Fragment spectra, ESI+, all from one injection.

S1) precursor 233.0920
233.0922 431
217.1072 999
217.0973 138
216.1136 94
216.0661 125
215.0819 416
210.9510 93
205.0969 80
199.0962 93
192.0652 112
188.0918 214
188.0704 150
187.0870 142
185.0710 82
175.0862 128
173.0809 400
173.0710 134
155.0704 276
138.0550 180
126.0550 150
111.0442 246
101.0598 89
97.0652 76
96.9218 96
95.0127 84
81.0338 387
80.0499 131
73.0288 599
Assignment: Composition C12H13N2O3+; not identified further. Retention time: 2.6 min.
Peak formulas, by exact mass: 73.0288 = C3H5O2+; 80.0499 = C5H6N+; 81.0338 = C5H5O+; 95.0127 = C5H3O2+; 97.0652 = C6H9O+; 101.0598 = C5H9O2+; 111.0442 = C6H7O2+; 126.0550 = C6H8NO2+; 138.0550 = C7H8NO2+ (loss of C5H5NO); 155.0704 = C8H11O3+ (loss of C4H2N2); 173.0710 = C10H9N2O+ (loss of C2H4O2); 185.0710 = C11H9N2O+ (loss of CH4O2); 187.0870 = C11H11N2O+ (loss of CH2O2); 188.0704 = C11H10NO2+ (loss of CH3NO); 192.0652 = C10H10NO3+ (loss of C2H3N); 205.0969 = C11H13N2O2+ (loss of CO); 215.0819 = C12H11N2O2+ (loss of H2O); 216.0661 = C12H10NO3+ (loss of NH3); 233.0922 = precursor

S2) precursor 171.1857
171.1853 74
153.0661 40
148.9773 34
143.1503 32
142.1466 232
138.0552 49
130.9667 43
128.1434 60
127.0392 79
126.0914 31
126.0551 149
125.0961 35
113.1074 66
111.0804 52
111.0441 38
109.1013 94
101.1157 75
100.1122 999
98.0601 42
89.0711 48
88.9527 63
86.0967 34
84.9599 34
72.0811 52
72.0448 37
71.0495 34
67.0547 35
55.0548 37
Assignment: Ion C10H23N2+, likely [M+H]+ of C10H22N2; structure open. Retention time: 2.6 min.
Peak formulas, by exact mass: 72.0811 = C4H10N+ (loss of C6H13N); 100.1122 = C6H14N+ (loss of C4H9N); 113.1074 = C6H13N2+ (loss of C4H10); 128.1434 = C8H18N+ (loss of C2H5N); 171.1853 = precursor

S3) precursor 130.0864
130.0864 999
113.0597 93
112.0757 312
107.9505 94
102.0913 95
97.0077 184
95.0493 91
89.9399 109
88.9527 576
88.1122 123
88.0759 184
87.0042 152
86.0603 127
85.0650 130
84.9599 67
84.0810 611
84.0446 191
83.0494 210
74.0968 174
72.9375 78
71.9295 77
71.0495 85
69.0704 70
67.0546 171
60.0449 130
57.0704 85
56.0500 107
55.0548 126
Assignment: Ion C6H12NO2+, likely [M+H]+ of C6H11NO2; structure open. Retention time: 2.7 min.
Peak formulas, by exact mass: 55.0548 = C4H7+ (loss of C2H5NO2); 56.0500 = C3H6N+ (loss of C3H6O2); 57.0704 = C4H9+ (loss of C2H3NO2); 60.0449 = C2H6NO+ (loss of C4H6O); 67.0546 = C5H7+ (loss of CH5NO2); 69.0704 = C5H9+ (loss of CH3NO2); 71.0495 = C4H7O+ (loss of C2H5NO); 74.0968 = C4H12N+ (loss of C2O2); 83.0494 = C5H7O+ (loss of CH5NO); 84.0446 = C4H6NO+ (loss of C2H6O); 84.0810 = C5H10N+ (loss of CH2O2); 85.0650 = C5H9O+ (loss of CH3NO); 86.0603 = C4H8NO+ (loss of C2H4O); 88.0759 = C4H10NO+ (loss of C2H2O); 95.0493 = C6H7O+ (loss of H2O + NH3); 102.0913 = C5H12NO+ (loss of CO); 112.0757 = C6H10NO+ (loss of H2O); 113.0597 = C6H9O2+ (loss of NH3); 130.0864 = precursor

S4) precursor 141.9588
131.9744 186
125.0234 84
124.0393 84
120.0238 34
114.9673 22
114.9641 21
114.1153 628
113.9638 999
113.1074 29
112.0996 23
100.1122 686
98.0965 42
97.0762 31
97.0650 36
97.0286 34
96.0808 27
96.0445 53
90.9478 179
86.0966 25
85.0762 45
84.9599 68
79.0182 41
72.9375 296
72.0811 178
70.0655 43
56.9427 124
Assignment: Reads as inorganic or metal-containing ion. Retention time: 2.7 min.

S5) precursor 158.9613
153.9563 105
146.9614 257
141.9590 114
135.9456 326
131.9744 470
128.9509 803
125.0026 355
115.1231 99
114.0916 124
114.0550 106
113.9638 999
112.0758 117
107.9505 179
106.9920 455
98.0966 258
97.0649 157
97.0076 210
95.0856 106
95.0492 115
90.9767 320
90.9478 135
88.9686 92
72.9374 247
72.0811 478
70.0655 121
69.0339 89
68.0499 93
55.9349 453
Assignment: Reads as inorganic or metal-containing ion. Retention time: 2.7 min.

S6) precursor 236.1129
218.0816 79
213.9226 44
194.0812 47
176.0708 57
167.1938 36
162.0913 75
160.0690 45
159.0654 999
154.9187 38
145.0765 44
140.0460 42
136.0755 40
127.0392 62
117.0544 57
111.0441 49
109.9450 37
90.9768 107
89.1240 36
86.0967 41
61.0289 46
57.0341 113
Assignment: [M+NH4]+ of C9H14O6, probably triacetin, CC(=O)OCC(COC(C)=O)OC(C)=O. Retention time: 2.7 min.
Peak formulas, by exact mass: 57.0341 = C3H5O+; 61.0289 = C2H5O2+; 111.0441 = C6H7O2+; 117.0544 = C5H9O3+; 127.0392 = C6H7O3+; 159.0654 = C7H11O4+ (loss of C2H7NO2)
Ranked candidates for C9H14O6 [M+NH4]+: triacetin, CC(=O)OCC(COC(C)=O)OC(C)=O (0.85); other (0.15)

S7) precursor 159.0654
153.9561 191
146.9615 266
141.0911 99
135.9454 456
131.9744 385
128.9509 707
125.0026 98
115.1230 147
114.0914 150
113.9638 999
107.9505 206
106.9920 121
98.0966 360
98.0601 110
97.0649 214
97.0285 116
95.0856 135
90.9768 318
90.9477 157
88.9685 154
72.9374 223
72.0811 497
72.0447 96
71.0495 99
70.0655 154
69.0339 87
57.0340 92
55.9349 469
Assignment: Low-mass fragments fit 98.0601 C5H8NO+, 97.0649 C6H9O+, 97.0285 C5H5O2+, 71.0495 C4H7O+, 69.0339 C4H5O+, 57.0340 C3H5O+. No confident formula. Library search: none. Retention time: 2.7 min.

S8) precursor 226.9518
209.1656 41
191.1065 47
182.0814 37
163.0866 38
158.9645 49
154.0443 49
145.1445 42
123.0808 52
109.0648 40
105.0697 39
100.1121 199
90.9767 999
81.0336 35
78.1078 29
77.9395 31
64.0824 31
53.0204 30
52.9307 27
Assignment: Probably not a sample metabolite as such: salt cluster ion, C3H3O6Na4+. Retention time: 2.8 min.

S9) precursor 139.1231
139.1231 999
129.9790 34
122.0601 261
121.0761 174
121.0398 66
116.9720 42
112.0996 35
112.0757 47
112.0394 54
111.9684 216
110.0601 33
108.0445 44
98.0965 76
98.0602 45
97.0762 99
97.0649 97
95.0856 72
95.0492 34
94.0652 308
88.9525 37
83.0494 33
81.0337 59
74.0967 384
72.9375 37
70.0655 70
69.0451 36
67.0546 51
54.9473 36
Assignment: Ion formula probably C8H15N2+. Retention time: 2.8 min.

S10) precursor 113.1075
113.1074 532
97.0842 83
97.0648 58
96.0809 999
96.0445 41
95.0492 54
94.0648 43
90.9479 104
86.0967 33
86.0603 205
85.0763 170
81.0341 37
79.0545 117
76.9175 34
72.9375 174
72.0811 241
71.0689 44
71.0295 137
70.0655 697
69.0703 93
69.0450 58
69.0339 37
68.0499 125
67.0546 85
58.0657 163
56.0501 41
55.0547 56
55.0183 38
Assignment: Ion C6H13N2+, likely [M+H]+ of C6H12N2; structure open. Retention time: 2.9 min.
Peak formulas, by exact mass: 55.0547 = C4H7+ (loss of C2H6N2); 56.0501 = C3H6N+ (loss of C3H7N); 58.0657 = C3H8N+ (loss of C3H5N); 67.0546 = C5H7+ (loss of CH6N2); 68.0499 = C4H6N+ (loss of C2H7N); 69.0450 = C3H5N2+ (loss of C3H8); 69.0703 = C5H9+ (loss of CH4N2); 70.0655 = C4H8N+ (loss of C2H5N); 72.0811 = C4H10N+ (loss of C2H3N); 85.0763 = C4H9N2+ (loss of C2H4); 96.0809 = C6H10N+ (loss of NH3); 113.1074 = precursor

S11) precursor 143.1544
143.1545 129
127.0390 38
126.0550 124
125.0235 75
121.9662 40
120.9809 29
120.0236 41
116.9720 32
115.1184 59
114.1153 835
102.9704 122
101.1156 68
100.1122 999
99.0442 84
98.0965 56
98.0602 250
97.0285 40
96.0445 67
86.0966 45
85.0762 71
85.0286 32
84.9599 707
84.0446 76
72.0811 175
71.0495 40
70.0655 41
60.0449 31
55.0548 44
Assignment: Ion C8H19N2+, likely [M+H]+ of C8H18N2; structure open. Retention time: 2.9 min.
Peak formulas, by exact mass: 55.0548 = C4H7+ (loss of C4H12N2); 70.0655 = C4H8N+ (loss of C4H11N); 72.0811 = C4H10N+ (loss of C4H9N); 85.0762 = C4H9N2+ (loss of C4H10); 86.0966 = C5H12N+ (loss of C3H7N); 98.0965 = C6H12N+ (loss of C2H7N); 100.1122 = C6H14N+ (loss of C2H5N); 143.1545 = precursor

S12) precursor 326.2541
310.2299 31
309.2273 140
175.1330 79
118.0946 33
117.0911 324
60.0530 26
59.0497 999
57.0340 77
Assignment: [M+NH4]+ of C15H32O6; best candidate, uncertain: PPG (5), CC(O)COC(C)COC(C)COC(C)COC(C)CO. Class: Organooxygen compounds. Retention time: 2.9 min.
Peak formulas, by exact mass: 57.0340 = C3H5O+; 59.0497 = C3H7O+; 117.0911 = C6H13O2+; 175.1330 = C9H19O3+; 309.2273 = C15H33O6+ (loss of NH3)
Ranked candidates for C15H32O6 [M+NH4]+: PPG (5), CC(O)COC(C)COC(C)COC(C)COC(C)CO (0.70); OCCCOCCCOCCCOCCCOCCCO (0.09); CC(O)COCC(C)OC(C)COCC(C)OC(C)CO (0.03); other (0.18)

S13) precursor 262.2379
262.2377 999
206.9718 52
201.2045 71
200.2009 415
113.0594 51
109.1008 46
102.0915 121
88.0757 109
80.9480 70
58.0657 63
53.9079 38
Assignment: [M+H]+ of C14H31NO3; best candidate, uncertain: 2-[2-(2-hydroxyethoxy)ethyl-octylamino]ethanol, CCCCCCCCN(CCO)CCOCCO. Class: Organonitrogen compounds. Retention time: 3.0 min.
Peak formulas, by exact mass: 58.0657 = C3H8N+; 88.0757 = C4H10NO+; 102.0915 = C5H12NO+; 109.1008 = C8H13+; 113.0594 = C6H9O2+; 200.2009 = C12H26NO+ (loss of C2H6O2); 262.2377 = precursor
Ranked candidates for C14H31NO3 [M+H]+: 2-[2-(2-hydroxyethoxy)ethyl-octylamino]ethanol, CCCCCCCCN(CCO)CCOCCO (0.66); other (0.34)

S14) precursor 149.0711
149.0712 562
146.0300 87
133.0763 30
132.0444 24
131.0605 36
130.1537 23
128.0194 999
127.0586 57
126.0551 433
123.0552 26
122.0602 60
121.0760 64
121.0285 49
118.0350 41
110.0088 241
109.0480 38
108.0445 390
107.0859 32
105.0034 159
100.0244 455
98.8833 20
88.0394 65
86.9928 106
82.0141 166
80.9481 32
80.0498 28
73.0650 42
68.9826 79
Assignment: Ion formula probably C8H9N2O+. A better scan would help confirm this. Some main peaks are unassigned, so the spectrum may be mixed. Retention time: 3.0 min.

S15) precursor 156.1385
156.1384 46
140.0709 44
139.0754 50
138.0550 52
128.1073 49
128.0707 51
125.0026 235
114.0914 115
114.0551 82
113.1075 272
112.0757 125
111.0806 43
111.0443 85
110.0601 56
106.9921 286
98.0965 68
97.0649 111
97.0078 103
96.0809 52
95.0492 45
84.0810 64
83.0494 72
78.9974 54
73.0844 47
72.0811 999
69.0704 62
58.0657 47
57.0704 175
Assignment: Ion C9H18NO+, likely [M+H]+ of C9H17NO; structure open. Retention time: 3.0 min.
Peak formulas, by exact mass: 57.0704 = C4H9+ (loss of C5H9NO); 58.0657 = C3H8N+ (loss of C6H10O); 69.0704 = C5H9+ (loss of C4H9NO); 72.0811 = C4H10N+ (loss of C5H8O); 83.0494 = C5H7O+ (loss of C4H11N); 84.0810 = C5H10N+ (loss of C4H8O); 96.0809 = C6H10N+ (loss of C3H8O); 97.0649 = C6H9O+ (loss of C3H9N); 98.0965 = C6H12N+ (loss of C3H6O); 111.0806 = C7H11O+ (loss of C2H7N); 112.0757 = C6H10NO+ (loss of C3H8); 114.0914 = C6H12NO+ (loss of C3H6); 128.1073 = C7H14NO+ (loss of C2H4); 156.1384 = precursor

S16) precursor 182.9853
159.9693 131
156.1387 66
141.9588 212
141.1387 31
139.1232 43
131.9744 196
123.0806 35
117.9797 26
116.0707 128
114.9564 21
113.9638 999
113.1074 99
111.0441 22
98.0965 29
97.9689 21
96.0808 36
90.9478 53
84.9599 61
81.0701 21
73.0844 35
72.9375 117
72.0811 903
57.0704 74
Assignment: Probably not a sample metabolite as such: iron adduct ion, FeC5H7N2O2+. Retention time: 3.1 min.

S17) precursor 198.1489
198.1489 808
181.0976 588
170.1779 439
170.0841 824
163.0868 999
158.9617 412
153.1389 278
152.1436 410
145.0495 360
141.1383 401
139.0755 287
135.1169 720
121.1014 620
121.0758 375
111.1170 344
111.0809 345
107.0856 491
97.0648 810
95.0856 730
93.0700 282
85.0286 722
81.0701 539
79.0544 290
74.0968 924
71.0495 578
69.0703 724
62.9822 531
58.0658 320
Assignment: Ion formula probably C11H20NO2+. Retention time: 3.1 min.
Peak formulas, by exact mass: 58.0658 = C3H8N+; 69.0703 = C5H9+; 71.0495 = C4H7O+; 74.0968 = C4H12N+; 79.0544 = C6H7+; 81.0701 = C6H9+; 85.0286 = C4H5O2+; 93.0700 = C7H9+; 95.0856 = C7H11+; 97.0648 = C6H9O+; 107.0856 = C8H11+ (loss of C3H9NO2); 111.0809 = C7H11O+ (loss of C4H9NO); 111.1170 = C8H15+ (loss of C3H5NO2); 121.1014 = C9H13+ (loss of C2H7NO2); 135.1169 = C10H15+ (loss of CH5NO2); 139.0755 = C8H11O2+ (loss of C3H9N); 152.1436 = C10H18N+ (loss of CH2O2); 198.1489 = precursor

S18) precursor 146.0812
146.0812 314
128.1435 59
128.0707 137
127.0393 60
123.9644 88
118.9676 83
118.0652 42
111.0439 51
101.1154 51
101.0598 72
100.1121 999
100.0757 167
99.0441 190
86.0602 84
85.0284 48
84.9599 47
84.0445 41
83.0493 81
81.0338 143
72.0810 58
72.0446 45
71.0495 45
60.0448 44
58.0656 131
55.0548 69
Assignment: Composition C6H12NO3+; not identified further. Retention time: 3.1 min.

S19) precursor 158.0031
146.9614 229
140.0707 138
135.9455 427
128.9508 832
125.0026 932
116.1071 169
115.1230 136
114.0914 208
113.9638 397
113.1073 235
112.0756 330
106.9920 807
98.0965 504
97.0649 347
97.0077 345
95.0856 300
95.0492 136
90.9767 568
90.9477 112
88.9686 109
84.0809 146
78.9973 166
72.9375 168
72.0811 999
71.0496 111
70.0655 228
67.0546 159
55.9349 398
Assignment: No confident formula. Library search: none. Retention time: 3.1 min.

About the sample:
Acquired on: Q Exactive
Study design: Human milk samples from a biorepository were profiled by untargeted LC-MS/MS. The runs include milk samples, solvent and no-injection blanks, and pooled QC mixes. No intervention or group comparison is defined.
Run details: method: solvent blank; run type: blank
Tags: Human milk, Breastmilk
MassIVE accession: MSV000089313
